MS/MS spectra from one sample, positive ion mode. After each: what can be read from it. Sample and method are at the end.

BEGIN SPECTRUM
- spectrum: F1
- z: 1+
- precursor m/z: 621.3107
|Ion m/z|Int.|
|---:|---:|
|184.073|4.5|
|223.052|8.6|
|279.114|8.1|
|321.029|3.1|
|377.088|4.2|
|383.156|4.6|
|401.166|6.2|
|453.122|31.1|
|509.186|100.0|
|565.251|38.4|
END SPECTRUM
Ion formula probably C33H51O7P2+. The call may need more than this one scan. Observed at 26.5 min.
Fragment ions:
  565.251: C29H43O7P2+ (loss of C4H8)
  509.186: C25H35O7P2+
  453.122: C21H27O7P2+
  401.166: C19H31O5P2+
  383.156: C19H29O4P2+
  279.114: C15H20O3P+
  223.052: C11H12O3P+

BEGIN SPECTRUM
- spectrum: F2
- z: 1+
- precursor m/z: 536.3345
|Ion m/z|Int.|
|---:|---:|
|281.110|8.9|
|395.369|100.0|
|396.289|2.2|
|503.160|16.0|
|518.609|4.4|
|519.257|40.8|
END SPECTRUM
Likely the lipid PE 21:1 (C26H50NO8P, [M+H]+). This scan alone may not settle the call. Observed at 27.2 min.

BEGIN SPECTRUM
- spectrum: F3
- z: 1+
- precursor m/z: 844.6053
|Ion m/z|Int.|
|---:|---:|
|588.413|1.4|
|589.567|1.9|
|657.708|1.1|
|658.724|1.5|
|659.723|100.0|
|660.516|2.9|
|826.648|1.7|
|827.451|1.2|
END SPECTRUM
Ion formula probably C46H87NO10P+. This scan alone may not settle the call. Much of the strong signal is not assigned to this ion. Observed at 26.8 min.

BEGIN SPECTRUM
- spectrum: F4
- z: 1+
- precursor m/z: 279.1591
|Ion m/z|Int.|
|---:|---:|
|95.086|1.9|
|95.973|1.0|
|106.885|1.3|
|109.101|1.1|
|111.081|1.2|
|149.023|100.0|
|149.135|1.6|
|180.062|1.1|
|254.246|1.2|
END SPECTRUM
Likely formula C16H22O4 ([M+H]+, ion C16H23O4+). Likely class: Benzene and substituted derivatives. Observed at 28.7 min.
Ranked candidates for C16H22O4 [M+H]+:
  Dibutyl phthalate, CCCCOC(=O)c1ccccc1C(=O)OCCCC, p=0.30
  Diisobutyl phthalate, CC(C)COC(=O)c1ccccc1C(=O)OCC(C)C, p=0.07
  MEHP, CCCCC(CC)COC(=O)c1ccccc1C(=O)O, p=0.05
  not listed, p=0.58
Fragment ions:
  149.023: C8H5O3+

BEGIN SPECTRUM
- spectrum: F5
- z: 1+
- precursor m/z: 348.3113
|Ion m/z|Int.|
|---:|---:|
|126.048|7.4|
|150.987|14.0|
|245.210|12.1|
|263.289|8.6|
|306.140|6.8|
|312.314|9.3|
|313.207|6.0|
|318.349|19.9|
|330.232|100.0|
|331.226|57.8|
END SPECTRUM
Ion formula probably C19H42NO4+. This scan alone may not settle the call. Much of the strong signal is not assigned to this ion. Observed at 26.6 min.

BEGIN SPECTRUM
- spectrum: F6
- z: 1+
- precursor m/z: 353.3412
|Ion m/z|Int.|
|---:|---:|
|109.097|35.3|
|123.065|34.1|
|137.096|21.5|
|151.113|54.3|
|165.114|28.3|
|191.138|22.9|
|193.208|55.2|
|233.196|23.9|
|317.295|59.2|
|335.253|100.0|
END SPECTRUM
Composition C23H45O2+; not identified further. This scan alone may not settle the call. Much of the strong signal is not assigned to this ion. Observed at 26.4 min.

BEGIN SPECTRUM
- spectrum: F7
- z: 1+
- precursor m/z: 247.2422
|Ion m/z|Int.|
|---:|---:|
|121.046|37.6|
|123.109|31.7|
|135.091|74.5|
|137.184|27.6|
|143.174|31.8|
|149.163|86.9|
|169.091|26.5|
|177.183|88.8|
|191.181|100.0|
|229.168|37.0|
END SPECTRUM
Composition C18H31+; not identified further. This scan alone may not settle the call. Much of the strong signal is not assigned to this ion. Observed at 28.7 min.

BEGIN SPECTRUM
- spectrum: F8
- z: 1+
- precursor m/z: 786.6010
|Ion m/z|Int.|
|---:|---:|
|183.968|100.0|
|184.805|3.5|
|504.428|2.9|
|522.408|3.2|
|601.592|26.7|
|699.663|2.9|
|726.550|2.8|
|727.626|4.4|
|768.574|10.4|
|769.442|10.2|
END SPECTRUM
Ion formula probably C44H85NO8P+. Much of the strong signal is not assigned to this ion. Observed at 26.7 min.

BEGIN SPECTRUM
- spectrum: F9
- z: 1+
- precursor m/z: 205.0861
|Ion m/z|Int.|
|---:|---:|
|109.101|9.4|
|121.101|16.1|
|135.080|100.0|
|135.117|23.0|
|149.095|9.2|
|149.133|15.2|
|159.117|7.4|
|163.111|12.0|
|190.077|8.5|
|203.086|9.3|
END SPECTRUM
Ion formula probably C12H13O3+. Observed at 28.5 min.
Fragment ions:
  149.095: C10H13O+ (loss of C2O2)
  135.080: C9H11O+ (loss of C3H2O2)
  121.101: C9H13+ (loss of C3O3)

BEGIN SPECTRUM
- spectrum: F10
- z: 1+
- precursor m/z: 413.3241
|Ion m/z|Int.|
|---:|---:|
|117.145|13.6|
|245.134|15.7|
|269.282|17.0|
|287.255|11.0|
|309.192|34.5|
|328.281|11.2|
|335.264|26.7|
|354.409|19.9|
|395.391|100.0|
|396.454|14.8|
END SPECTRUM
Ion formula probably C22H46NaO5+. Another ion of the same compound would help confirm this. Observed at 28.5 min.

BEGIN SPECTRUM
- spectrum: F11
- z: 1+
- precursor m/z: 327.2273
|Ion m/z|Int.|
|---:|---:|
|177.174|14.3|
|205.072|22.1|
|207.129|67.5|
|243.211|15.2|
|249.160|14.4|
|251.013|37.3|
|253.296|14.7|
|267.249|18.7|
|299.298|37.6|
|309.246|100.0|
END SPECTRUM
Ion formula probably C20H32NaO2+. Another ion of the same compound would help confirm this. Observed at 28.0 min.

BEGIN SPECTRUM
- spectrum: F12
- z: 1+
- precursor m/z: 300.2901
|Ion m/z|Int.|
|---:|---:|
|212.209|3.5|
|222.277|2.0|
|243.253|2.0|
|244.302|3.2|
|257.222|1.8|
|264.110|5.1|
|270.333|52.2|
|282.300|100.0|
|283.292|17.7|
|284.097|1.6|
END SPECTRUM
Composition C18H38NO2+; not identified further. Much of the strong signal is not assigned to this ion. Observed at 28.4 min.

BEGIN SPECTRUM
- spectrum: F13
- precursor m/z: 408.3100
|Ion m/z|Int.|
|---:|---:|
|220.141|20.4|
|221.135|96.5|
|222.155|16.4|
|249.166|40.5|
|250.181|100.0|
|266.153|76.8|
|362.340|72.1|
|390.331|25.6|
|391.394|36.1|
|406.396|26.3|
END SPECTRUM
Ion formula probably C24H42NO4+. Much of the strong signal is not assigned to this ion. Observed at 28.7 min.

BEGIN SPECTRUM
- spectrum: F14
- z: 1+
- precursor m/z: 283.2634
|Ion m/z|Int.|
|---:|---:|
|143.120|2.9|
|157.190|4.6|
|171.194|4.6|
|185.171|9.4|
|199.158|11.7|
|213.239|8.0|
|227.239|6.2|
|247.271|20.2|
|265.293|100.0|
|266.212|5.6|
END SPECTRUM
Composition C18H35O2+; not identified further. This scan alone may not settle the call. Much of the strong signal is not assigned to this ion. Observed at 28.5 min.

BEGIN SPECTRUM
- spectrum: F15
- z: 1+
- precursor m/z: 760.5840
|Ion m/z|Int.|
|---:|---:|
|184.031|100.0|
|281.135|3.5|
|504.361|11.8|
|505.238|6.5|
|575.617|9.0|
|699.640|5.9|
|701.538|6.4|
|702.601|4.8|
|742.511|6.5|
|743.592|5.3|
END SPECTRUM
Ion formula probably C42H83NO8P+. Likely class: Glycerophospholipids. Observed at 26.4 min.

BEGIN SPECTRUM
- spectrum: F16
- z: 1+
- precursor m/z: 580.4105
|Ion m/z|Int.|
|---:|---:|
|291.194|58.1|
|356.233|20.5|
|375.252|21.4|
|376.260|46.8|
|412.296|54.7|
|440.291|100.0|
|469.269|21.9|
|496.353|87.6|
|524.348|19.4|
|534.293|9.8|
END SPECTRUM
Ion formula probably C35H54N3O4+. Observed at 27.2 min.
Fragment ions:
  524.348: C31H46N3O4+ (loss of C4H8)
  496.353: C30H46N3O3+ (loss of C5H8O)
  440.291: C26H38N3O3+
  412.296: C25H38N3O2+
  376.260: C21H34N3O3+
  356.233: C21H30N3O2+

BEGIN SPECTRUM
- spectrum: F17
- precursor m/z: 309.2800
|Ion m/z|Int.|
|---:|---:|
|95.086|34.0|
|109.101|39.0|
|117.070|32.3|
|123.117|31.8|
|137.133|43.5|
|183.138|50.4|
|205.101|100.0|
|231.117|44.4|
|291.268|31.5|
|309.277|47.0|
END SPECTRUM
Ion formula probably C20H37O2+. Observed at 28.0 min.
Fragment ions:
  309.277: precursor
  291.268: C20H35O+ (loss of H2O)
  183.138: C11H19O2+
  137.133: C10H17+
  123.117: C9H15+
  117.070: C9H9+
  109.101: C8H13+
  95.086: C7H11+

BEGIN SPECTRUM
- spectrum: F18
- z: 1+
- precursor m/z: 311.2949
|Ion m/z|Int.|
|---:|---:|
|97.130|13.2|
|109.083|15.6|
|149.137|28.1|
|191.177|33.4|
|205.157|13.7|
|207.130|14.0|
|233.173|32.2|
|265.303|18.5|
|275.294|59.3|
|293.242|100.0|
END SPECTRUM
Ion formula probably C20H39O2+. Much of the strong signal is not assigned to this ion. Observed at 27.6 min.

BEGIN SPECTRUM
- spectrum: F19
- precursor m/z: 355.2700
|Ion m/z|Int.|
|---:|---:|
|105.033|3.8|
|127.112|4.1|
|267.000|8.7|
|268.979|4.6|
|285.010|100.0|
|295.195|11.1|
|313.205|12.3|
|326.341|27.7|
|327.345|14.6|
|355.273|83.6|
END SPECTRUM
Reads as siloxane background ion. Observed at 26.8 min.

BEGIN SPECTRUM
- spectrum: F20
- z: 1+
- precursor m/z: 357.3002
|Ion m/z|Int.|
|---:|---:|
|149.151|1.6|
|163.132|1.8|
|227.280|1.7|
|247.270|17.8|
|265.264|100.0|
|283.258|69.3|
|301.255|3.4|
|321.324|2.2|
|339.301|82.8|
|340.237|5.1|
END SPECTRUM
Composition C21H41O4+; not identified further. This scan alone may not settle the call. Much of the strong signal is not assigned to this ion. Observed at 27.9 min.

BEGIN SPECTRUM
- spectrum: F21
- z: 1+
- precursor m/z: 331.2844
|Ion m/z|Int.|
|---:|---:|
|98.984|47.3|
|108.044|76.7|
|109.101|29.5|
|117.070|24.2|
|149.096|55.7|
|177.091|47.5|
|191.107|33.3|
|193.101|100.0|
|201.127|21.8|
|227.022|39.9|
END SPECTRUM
Composition C19H39O4+; not identified further. This scan alone may not settle the call. Observed at 26.5 min.

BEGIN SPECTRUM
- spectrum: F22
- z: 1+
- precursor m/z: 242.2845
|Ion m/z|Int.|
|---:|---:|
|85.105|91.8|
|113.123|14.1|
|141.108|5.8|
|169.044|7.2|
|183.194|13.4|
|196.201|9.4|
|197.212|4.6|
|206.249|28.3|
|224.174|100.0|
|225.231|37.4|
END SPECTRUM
Ion formula probably C16H36N+. Much of the strong signal is not assigned to this ion. Observed at 26.8 min.

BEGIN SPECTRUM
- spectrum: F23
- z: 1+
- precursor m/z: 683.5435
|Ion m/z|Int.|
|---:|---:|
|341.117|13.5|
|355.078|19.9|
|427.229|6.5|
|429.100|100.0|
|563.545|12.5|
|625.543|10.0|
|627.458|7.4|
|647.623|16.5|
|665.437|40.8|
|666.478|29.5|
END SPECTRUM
Ion formula probably C38H76NaO8+. Another ion of the same compound would help confirm this. Much of the strong signal is not assigned to this ion. Observed at 26.7 min.

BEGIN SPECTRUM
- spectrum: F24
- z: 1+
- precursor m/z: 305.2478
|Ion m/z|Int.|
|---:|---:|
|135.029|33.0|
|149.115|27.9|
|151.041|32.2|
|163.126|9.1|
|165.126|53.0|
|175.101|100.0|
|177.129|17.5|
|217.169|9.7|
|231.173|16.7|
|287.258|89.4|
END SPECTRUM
Ion formula probably C20H33O2+. This scan alone may not settle the call. Much of the strong signal is not assigned to this ion. Observed at 27.6 min.

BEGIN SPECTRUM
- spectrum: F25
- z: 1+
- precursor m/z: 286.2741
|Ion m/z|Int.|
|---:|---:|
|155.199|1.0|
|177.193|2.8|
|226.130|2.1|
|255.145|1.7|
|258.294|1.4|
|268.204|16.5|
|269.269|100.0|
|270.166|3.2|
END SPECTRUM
Ion formula probably C17H36NO2+. Observed at 27.3 min.

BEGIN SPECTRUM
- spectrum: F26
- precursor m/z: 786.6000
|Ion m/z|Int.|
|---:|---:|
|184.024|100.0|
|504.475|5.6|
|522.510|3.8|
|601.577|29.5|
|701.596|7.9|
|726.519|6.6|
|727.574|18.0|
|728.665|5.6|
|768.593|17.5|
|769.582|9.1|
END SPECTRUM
Ion formula probably C44H85NO8P+. Observed at 27.9 min.
Fragment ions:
  768.593: C44H83NO7P+ (loss of H2O)
  601.577: C37H77O5+
  504.475: C33H62NO2+
  184.024: C7H6NO5+

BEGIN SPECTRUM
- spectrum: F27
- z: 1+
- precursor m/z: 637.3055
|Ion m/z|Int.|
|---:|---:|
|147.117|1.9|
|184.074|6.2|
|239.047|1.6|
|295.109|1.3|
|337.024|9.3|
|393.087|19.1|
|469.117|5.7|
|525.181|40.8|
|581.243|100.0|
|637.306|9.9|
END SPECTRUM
Mass differences fit C4H8 to 581.243. Candidate ion formulas, none certain: C29H49O15+ (93% of fragment height). Top candidate: [M+H]+ of C29H48O15. Assuming C29H49O15+: assigned ions: 581.243 C25H41O15+, 525.181 C21H33O15+, 469.117 C17H25O15+, 393.087 C11H21O15+, 337.024 C7H13O15+. Observed at 26.9 min.

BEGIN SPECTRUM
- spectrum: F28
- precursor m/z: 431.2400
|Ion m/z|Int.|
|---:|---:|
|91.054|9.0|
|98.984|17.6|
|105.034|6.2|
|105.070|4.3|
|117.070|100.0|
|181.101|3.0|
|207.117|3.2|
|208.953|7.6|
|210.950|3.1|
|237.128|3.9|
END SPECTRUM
By mass alone: 117.070 C9H9+, 91.054 C7H7+. Candidate ion formulas, none certain: C18H40O9P+ (79% of fragment height). Observed at 27.0 min.

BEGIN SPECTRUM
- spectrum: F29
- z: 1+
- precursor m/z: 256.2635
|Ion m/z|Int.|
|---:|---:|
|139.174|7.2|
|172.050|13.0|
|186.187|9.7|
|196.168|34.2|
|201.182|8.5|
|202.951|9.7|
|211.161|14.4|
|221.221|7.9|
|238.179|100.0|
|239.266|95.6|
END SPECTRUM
Ion formula probably C16H34NO+. Much of the strong signal is not assigned to this ion. Observed at 26.4 min.

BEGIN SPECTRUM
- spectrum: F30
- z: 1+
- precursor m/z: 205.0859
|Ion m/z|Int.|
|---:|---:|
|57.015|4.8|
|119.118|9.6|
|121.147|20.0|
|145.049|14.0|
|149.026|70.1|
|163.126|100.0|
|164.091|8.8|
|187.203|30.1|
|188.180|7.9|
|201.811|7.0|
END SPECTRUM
Ion formula probably C12H13O3+. This scan alone may not settle the call. Much of the strong signal is not assigned to this ion. Observed at 27.5 min.

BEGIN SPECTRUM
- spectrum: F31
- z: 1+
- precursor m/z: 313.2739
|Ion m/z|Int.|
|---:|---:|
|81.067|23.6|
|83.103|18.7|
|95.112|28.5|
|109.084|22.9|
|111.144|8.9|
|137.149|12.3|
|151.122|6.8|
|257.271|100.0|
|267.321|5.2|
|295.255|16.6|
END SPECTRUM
Composition C19H37O3+; not identified further. This scan alone may not settle the call. Much of the strong signal is not assigned to this ion. Observed at 26.5 min.

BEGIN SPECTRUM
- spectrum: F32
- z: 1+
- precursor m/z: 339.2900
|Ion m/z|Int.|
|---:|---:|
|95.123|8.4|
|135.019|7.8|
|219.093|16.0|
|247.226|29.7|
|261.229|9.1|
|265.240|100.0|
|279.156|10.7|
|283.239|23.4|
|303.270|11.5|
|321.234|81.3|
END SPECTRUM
Composition C21H39O3+; not identified further. This scan alone may not settle the call. Much of the strong signal is not assigned to this ion. Observed at 27.9 min.

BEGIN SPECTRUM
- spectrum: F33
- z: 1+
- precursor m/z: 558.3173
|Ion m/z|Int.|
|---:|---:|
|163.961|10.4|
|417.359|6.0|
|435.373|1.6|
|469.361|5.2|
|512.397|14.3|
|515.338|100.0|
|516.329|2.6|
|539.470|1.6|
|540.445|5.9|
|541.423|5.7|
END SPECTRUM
Composition C26H50NNaO8P+; not identified further. This scan alone may not settle the call. Observed at 26.9 min.

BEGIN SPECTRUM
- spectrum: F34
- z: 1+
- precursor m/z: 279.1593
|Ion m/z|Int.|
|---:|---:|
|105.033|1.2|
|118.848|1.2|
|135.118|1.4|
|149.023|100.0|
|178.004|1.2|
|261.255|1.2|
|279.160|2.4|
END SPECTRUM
Tentatively Dibutyl phthalate, CCCCOC(=O)c1ccccc1C(=O)OCCCC or a related isomer (C16H22O4, [M+H]+). Likely class: Benzene and substituted derivatives. Observed at 27.6 min.
Ranked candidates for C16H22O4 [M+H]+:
  Dibutyl phthalate, CCCCOC(=O)c1ccccc1C(=O)OCCCC, p=0.52
  Octyl hydrogen phthalate, CCCCCCCCOC(=O)c1ccccc1C(=O)O, p=0.06
  Diisobutyl phthalate, CC(C)COC(=O)c1ccccc1C(=O)OCC(C)C, p=0.04
  not listed, p=0.38
Fragment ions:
  279.160: precursor
  149.023: C8H5O3+

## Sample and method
Organism or sample type: Homo sapiens
Acquired on: LTQ Orbitrap Velos
Preparation in this study: MPLEx chloroform/methanol extraction of cells; lipid (organic) phase dried and analysed by reversed-phase LC-MS/MS on LTQ Orbitrap Velos, positive mode, HSS T3 column.
Method: lipidomics, positive mode, LC-MS/MS, LTQ Orbitrap Velos
Treatment: icMERS-CoV infection
Extract: MPLEx chloroform/methanol, lipid phase
Time: 36 h
Material: primary human airway epithelial cells
Project: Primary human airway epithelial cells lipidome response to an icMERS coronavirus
